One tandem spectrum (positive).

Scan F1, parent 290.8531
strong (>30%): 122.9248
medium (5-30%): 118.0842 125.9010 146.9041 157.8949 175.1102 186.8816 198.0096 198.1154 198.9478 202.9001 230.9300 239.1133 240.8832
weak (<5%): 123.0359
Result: Reads as inorganic or metal-containing ion. Estimated probability 0.65. Elutes at 40 s.

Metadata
Sample origin: Tinospora crispa
Acquired on: maXis
Preparation in this study: Stems macerated in dichloromethane for 72 h or boiled in water for 10 min then lyophilised; UHPLC-ESI-QTOF (maXis) MS/MS, positive mode.
Method: maXis QTOF, LC-MS/MS
Material: stem extract
Dataset: Tinospora crispa stem
